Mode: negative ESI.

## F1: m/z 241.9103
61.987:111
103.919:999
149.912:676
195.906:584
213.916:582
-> Reads as inorganic or metal-containing ion. (p = 0.80) The spectrum may be mixed. Retention 194 s. Collision energy 30.

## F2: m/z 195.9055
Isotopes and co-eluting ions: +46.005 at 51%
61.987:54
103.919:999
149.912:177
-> Reads as inorganic or metal-containing ion. (p = 0.80). Retention 198 s. Collision energy 30.

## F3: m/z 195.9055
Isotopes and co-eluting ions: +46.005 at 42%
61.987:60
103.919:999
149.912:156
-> Reads as inorganic or metal-containing ion. (p = 0.80). Retention 194 s. Collision energy 30.

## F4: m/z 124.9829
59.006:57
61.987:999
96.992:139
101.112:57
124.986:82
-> Reads as inorganic or metal-containing ion. This scan alone may not settle the call. (p = 0.78). Retention 195 s. Collision energy 30.

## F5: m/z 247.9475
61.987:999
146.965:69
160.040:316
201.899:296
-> Reads as inorganic or metal-containing ion. (p = 0.80). Retention 196 s. Collision energy 30.

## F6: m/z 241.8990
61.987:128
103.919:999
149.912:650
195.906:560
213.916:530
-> Reads as inorganic or metal-containing ion. (p = 0.80). Retention 196 s. Collision energy 30.

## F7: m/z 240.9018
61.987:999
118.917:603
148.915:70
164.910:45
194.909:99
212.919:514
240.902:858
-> Reads as inorganic or metal-containing ion. (p = 0.80). Retention 196 s. Collision energy 30.

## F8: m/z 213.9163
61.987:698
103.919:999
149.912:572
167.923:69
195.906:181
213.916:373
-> Reads as inorganic or metal-containing ion. (p = 0.80). Retention 197 s. Collision energy 30.

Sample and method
Sample origin: Arabidopsis thaliana
Mass spectrometer: Thermo Q Exactive HF hybrid Orbitrap
Method: HILIC amide, negative mode
Material: plant tissue
Study: Arabidopsis Nit1 knockout metabolomics
